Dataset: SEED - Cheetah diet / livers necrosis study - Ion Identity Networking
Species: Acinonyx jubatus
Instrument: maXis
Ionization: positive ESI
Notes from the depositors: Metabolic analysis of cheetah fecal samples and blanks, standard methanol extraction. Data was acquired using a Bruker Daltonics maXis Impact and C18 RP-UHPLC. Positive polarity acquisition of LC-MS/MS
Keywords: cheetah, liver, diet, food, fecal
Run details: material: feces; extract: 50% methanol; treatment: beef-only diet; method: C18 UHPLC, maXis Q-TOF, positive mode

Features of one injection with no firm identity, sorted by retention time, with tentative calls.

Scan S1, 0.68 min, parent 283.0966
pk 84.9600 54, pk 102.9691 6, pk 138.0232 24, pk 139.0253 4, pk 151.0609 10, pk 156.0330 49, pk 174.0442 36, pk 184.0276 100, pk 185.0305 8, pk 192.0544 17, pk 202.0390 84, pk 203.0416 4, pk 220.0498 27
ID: Probably not a sample metabolite as such: calcium adduct ion, CaC11H19N2O4+. Estimated probability 0.78.

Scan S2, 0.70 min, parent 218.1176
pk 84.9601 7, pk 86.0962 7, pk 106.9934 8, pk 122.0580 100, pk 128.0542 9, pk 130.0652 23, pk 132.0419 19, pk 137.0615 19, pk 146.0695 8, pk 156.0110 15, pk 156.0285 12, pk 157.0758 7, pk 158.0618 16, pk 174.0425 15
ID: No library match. No formula scored well. Fragments with one fitting formula: 157.0758 C10H9N2+, 130.0652 C9H8N+, 86.0962 C5H12N+. Commonly read as 130.0652 (indole methylene), though other structures fit.

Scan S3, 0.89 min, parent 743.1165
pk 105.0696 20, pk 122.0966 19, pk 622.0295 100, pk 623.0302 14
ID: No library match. No formula scored well. Fragments with one fitting formula: 122.0966 C8H12N+, 105.0696 C8H9+.

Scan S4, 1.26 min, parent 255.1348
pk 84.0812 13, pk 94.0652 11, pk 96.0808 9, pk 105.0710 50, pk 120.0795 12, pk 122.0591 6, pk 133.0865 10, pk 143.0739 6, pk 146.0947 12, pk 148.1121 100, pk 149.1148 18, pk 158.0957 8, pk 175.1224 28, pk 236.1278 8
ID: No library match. No formula scored well. Fragments with one fitting formula: 148.1121 C10H14N+, 96.0808 C6H10N+, 94.0652 C6H8N+, 84.0812 C5H10N+.

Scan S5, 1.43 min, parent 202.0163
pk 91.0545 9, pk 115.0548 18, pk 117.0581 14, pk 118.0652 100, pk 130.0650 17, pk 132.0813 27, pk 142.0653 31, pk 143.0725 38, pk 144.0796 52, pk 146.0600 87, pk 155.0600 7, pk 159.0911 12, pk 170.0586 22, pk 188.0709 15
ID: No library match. No formula scored well.

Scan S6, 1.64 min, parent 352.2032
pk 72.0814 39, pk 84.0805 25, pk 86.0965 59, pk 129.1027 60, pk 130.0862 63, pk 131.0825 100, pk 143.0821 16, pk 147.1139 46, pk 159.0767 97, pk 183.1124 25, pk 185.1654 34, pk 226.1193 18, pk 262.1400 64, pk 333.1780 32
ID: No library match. No formula scored well. Fragments with one fitting formula: 159.0767 C6H11N2O3+, 130.0862 C6H12NO2+, 129.1027 C6H13N2O+, 86.0965 C5H12N+, 84.0805 C5H10N+. Commonly read as 86.0965 (leucine or isoleucine immonium), 84.0805 (lysine or pipecolate immonium), though other structures fit.

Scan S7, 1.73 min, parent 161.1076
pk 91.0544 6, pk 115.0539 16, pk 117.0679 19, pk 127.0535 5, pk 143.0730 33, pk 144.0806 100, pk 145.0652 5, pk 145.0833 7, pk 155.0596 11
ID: Likely Tryptamine, NCCc1c[nH]c2ccccc12 (C10H12N2, [M+H]+). Estimated probability 0.83.
Structure candidates for C10H12N2 [M+H]+, most likely first: Tryptamine, NCCc1c[nH]c2ccccc12, p=83% | none of these, p=17%
Peaks: 144.0806 C10H10N+ (loss of NH3) | 143.0730 C10H9N+• | 115.0539 C9H7+ (loss of CH6N2) | 91.0544 C7H7+ (loss of C3H6N2)

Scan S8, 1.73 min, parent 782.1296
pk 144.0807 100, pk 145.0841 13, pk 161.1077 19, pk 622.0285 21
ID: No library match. No formula scored well. Fragments with one fitting formula: 161.1077 C10H13N2+, 144.0807 C10H10N+.

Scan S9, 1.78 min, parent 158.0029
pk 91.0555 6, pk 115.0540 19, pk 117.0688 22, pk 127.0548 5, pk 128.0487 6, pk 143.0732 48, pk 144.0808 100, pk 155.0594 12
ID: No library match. No formula scored well.

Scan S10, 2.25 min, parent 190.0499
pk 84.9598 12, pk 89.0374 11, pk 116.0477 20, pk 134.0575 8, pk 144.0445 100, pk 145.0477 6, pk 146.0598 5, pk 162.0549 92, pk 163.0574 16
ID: Likely Kynurenic acid, O=C(O)c1cc(=O)c2ccccc2[nH]1 (C10H7NO3, [M+H]+). Likely class: Quinolines and derivatives. Estimated probability 0.78.
Structure candidates for C10H7NO3 [M+H]+, most likely first: Kynurenic acid, O=C(O)c1cc(=O)c2ccccc2[nH]1, p=78% | 8-hydroxy-2-quinolinecarboxylic acid, O=C(O)c1ccc2cccc(O)c2n1, p=5% | none of these, p=17%
Peaks: 162.0549 C9H8NO2+ (loss of CO) | 146.0598 C9H8NO+ (loss of CO2) | 144.0445 C9H6NO+ (loss of CH2O2)

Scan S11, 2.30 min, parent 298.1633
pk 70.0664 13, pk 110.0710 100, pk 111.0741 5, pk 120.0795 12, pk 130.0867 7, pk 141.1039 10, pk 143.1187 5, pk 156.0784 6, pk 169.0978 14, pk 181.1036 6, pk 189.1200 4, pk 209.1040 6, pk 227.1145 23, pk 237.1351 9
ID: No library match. No formula scored well. Fragments with one fitting formula: 130.0867 C6H12NO2+, 110.0710 C5H8N3+. Commonly read as 110.0710 (histidine immonium), though other structures fit.

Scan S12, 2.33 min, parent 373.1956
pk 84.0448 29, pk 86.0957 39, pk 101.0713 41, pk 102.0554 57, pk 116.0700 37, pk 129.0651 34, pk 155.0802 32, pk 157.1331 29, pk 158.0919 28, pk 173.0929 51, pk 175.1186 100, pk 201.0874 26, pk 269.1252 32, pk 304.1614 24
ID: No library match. No formula scored well. Fragments with one fitting formula: 102.0554 C4H8NO2+, 101.0713 C4H9N2O+, 84.0448 C4H6NO+. Commonly read as 84.0448 (glutamate or glutamine fragment), though other structures fit.

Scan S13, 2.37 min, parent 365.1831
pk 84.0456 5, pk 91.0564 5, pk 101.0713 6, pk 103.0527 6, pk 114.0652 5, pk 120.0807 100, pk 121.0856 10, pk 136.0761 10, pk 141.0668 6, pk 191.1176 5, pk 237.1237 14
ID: C17H25N4O5+; most likely C17H24N4O5 as [M+H]+. No structure assigned. Estimated probability 0.84.
Structure candidates for C17H24N4O5 [M+H]+, most likely first: CC(N)C(=O)NCC(=O)NC(Cc1ccccc1)C(=O)NC(C)C(=O)O (in silico), p=10% | none of these, p=90%
Peaks: 237.1237 C12H17N2O3+ | 191.1176 C11H15N2O+ | 141.0668 C6H9N2O2+ | 136.0761 C8H10NO+ | 120.0807 C8H10N+ | 101.0713 C4H9N2O+

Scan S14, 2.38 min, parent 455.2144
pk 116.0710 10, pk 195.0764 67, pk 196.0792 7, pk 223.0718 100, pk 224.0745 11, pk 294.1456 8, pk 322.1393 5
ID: Tentative composition C20H31N4O8+. The call may need more than this one scan. Estimated probability 0.58.
Peaks: 322.1393 C15H20N3O5+ | 294.1456 C14H20N3O4+ | 223.0718 C10H11N2O4+ | 195.0764 C9H11N2O3+ | 116.0710 C5H10NO2+

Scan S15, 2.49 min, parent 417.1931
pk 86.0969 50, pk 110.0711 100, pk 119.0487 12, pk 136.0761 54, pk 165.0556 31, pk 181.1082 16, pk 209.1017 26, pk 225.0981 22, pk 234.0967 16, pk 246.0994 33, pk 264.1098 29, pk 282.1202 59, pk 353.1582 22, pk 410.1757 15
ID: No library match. No formula scored well. Fragments with one fitting formula: 136.0761 C8H10NO+, 119.0487 C8H7O+, 110.0711 C5H8N3+, 86.0969 C5H12N+. Commonly read as 136.0761 (tyrosine immonium), 110.0711 (histidine immonium), 86.0969 (leucine or isoleucine immonium), though other structures fit.

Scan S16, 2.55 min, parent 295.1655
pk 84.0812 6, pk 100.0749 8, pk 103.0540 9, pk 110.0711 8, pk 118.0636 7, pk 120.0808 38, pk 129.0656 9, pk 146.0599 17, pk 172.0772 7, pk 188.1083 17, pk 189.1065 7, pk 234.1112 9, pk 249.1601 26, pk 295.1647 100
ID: Likely H-Tyr-Leu-OH, CC(C)CC(NC(=O)C(N)Cc1ccc(O)cc1)C(=O)O or a close isomer (C15H22N2O4, [M+H]+). This scan alone may not settle the call. Estimated probability 0.89.
Structure candidates for C15H22N2O4 [M+H]+, most likely first: H-Tyr-Leu-OH, CC(C)CC(NC(=O)C(N)Cc1ccc(O)cc1)C(=O)O, p=36% | H-Tyr-Ile-OH, CCC(C)C(NC(=O)C(N)Cc1ccc(O)cc1)C(=O)O, p=8% | none of these, p=56%
Peaks: 295.1647 precursor | 249.1601 C14H21N2O2+ (loss of CH2O2) | 146.0599 C9H8NO+ | 129.0656 C5H9N2O2+ | 120.0808 C8H10N+ | 103.0540 C8H7+ | 100.0749 C5H10NO+ | 84.0812 C5H10N+

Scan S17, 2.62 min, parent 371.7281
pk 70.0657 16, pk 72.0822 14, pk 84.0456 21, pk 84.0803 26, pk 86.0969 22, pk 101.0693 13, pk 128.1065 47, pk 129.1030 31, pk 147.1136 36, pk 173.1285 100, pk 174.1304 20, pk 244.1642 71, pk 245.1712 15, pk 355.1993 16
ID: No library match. No formula scored well. Fragments with one fitting formula: 86.0969 C5H12N+. Commonly read as 86.0969 (leucine or isoleucine immonium), though other structures fit.

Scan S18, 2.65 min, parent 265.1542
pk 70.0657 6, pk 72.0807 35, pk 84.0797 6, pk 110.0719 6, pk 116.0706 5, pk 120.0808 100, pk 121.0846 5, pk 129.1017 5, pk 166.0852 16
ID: C14H21N2O3+; most likely C14H20N2O3 as [M+H]+. No structure assigned. Estimated probability 0.97.
Structure candidates for C14H20N2O3 [M+H]+, most likely first: Valylphenylalanine, CC(C)C(N)C(=O)NC(Cc1ccccc1)C(=O)O, p=10% | none of these, p=90%
Peaks: 129.1017 C6H13N2O+ | 120.0808 C8H10N+ | 116.0706 C5H10NO2+ | 72.0807 C4H10N+ | 70.0657 C4H8N+

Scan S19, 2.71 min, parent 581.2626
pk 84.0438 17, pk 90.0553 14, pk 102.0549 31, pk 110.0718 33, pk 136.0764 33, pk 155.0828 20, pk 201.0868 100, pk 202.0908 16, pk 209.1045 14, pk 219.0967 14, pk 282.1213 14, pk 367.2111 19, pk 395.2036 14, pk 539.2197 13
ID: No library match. No formula scored well. Fragments with one fitting formula: 102.0549 C4H8NO2+, 90.0553 C3H8NO2+.

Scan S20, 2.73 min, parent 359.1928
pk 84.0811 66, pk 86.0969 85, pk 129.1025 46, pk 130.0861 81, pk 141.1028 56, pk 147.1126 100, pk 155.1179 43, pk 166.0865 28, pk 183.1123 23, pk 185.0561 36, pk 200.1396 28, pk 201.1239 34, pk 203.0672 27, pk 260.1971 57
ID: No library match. Tentative formulas, best first: C15H27N4O6+ (86% of fragment height). Fragments with one fitting formula: 166.0865 C9H12NO2+, 155.1179 C8H15N2O+, 147.1126 C6H15N2O2+, 130.0861 C6H12NO2+, 129.1025 C6H13N2O+, 86.0969 C5H12N+, 84.0811 C5H10N+. Commonly read as 86.0969 (leucine or isoleucine immonium), 84.0811 (lysine or pipecolate immonium), though other structures fit.

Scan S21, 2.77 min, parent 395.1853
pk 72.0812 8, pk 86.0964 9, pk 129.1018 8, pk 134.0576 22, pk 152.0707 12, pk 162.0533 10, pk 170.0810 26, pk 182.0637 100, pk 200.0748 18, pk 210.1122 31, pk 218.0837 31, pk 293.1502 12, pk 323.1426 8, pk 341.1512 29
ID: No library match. No formula scored well. Fragments with one fitting formula: 170.0810 C8H12NO3+, 152.0707 C8H10NO2+, 86.0964 C5H12N+, 72.0812 C4H10N+.

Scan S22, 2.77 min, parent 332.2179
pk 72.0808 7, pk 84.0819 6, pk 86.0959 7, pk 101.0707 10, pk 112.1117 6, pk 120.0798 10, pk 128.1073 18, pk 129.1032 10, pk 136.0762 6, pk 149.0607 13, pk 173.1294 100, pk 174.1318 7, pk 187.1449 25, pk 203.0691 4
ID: C15H30N3O5+; most likely C15H29N3O5 as [M+H]+. No structure assigned. Estimated probability 0.97.
Structure candidates for C15H29N3O5 [M+H]+, most likely first: Thr-Val-Ile, CCC(C)C(NC(=O)C(NC(=O)C(N)C(C)O)C(C)C)C(=O)O, p=19% | Thr-Val-Leu, CC(C)CC(NC(=O)C(NC(=O)C(N)C(C)O)C(C)C)C(=O)O, p=17% | none of these, p=64%
Peaks: 187.1449 C9H19N2O2+ | 173.1294 C8H17N2O2+ | 149.0607 C9H9O2+ | 136.0762 C8H10NO+ | 129.1032 C6H13N2O+ | 128.1073 C7H14NO+ | 112.1117 C7H14N+ | 101.0707 C4H9N2O+ | 86.0959 C5H12N+ | 72.0808 C4H10N+

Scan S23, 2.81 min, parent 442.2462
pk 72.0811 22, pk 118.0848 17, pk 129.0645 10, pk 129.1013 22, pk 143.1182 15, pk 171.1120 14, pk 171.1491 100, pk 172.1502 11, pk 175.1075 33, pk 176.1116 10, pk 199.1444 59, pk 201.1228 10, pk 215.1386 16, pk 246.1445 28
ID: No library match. No formula scored well. Fragments with one fitting formula: 171.1491 C9H19N2O+, 143.1182 C7H15N2O+, 72.0811 C4H10N+.

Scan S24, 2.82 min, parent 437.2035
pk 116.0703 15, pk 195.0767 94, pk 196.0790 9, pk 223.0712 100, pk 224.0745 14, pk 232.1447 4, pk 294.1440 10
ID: Tentative composition C20H29N4O7+. Estimated probability 0.58.
Peaks: 294.1440 C14H20N3O4+ | 232.1447 C13H18N3O+ | 223.0712 C10H11N2O4+ | 195.0767 C9H11N2O3+ | 116.0703 C5H10NO2+

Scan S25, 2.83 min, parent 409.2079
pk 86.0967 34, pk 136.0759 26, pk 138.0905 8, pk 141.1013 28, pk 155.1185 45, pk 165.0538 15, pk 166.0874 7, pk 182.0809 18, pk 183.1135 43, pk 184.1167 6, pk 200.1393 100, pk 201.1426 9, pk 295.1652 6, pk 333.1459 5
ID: Tentatively Asn-Leu-Tyr, CC(C)CC(NC(=O)C(N)CC(N)=O)C(=O)NC(Cc1ccc(O)cc1)C(=O)O or a related isomer (C19H28N4O6, [M+H]+). Estimated probability 0.52.
Structure candidates for C19H28N4O6 [M+H]+, most likely first: Asn-Leu-Tyr, CC(C)CC(NC(=O)C(N)CC(N)=O)C(=O)NC(Cc1ccc(O)cc1)C(=O)O, p=42% | Asn-Ile-Tyr, CCC(C)C(NC(=O)C(N)CC(N)=O)C(=O)NC(Cc1ccc(O)cc1)C(=O)O, p=10% | none of these, p=48%
Peaks: 295.1652 C15H23N2O4+ | 200.1393 C9H18N3O2+ | 183.1135 C9H15N2O2+ | 182.0809 C9H12NO3+ | 165.0538 C9H9O3+ | 155.1185 C8H15N2O+ | 136.0759 C8H10NO+ | 86.0967 C5H12N+

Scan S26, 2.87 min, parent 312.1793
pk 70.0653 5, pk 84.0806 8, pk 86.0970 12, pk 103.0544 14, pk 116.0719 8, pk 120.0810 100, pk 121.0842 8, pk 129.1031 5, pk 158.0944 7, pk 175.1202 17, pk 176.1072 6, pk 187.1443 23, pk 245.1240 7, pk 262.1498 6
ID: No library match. No formula scored well. Fragments with one fitting formula: 120.0810 C8H10N+, 103.0544 C8H7+, 84.0806 C5H10N+, 70.0653 C4H8N+. Commonly read as 120.0810 (phenylalanine immonium), though other structures fit.

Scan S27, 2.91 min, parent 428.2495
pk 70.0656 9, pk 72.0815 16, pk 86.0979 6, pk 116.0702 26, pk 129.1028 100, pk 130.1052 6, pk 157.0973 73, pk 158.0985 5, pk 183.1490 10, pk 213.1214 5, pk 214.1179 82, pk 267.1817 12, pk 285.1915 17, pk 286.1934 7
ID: Tentatively CC(C)C(NC(=O)CN)C(=O)NCC(=O)NC(C(=O)N1CCCC1C(=O)O)C(C)C or a related isomer (C19H33N5O6, [M+H]+). Estimated probability 0.60.
Structure candidates for C19H33N5O6 [M+H]+, most likely first: CC(C)C(NC(=O)CN)C(=O)NCC(=O)NC(C(=O)N1CCCC1C(=O)O)C(C)C, p=60% | none of these, p=40%
Peaks: 285.1915 C13H25N4O3+ | 267.1817 C13H23N4O2+ | 214.1179 C9H16N3O3+ | 183.1490 C10H19N2O+ | 157.0973 C7H13N2O2+ | 129.1028 C6H13N2O+ | 116.0702 C5H10NO2+ | 72.0815 C4H10N+ | 70.0656 C4H8N+

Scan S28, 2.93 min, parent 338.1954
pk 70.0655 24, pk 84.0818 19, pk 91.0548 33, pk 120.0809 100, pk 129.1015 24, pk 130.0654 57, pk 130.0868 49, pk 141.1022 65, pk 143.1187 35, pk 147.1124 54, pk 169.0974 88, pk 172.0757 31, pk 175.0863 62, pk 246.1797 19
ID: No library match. No formula scored well. Fragments with one fitting formula: 147.1124 C6H15N2O2+, 141.1022 C7H13N2O+, 130.0868 C6H12NO2+, 130.0654 C9H8N+, 120.0809 C8H10N+, 70.0655 C4H8N+. Commonly read as 130.0654 (indole methylene), 120.0809 (phenylalanine immonium), 70.0655 (proline immonium), though other structures fit.

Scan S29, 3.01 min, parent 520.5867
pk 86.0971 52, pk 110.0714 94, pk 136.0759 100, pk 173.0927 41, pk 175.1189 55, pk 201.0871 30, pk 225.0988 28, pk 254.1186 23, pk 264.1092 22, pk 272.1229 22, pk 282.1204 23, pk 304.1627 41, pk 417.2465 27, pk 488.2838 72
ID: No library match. No formula scored well. Fragments with one fitting formula: 173.0927 C7H13N2O3+, 136.0759 C8H10NO+, 110.0714 C5H8N3+. Commonly read as 136.0759 (tyrosine immonium), 110.0714 (histidine immonium), though other structures fit.
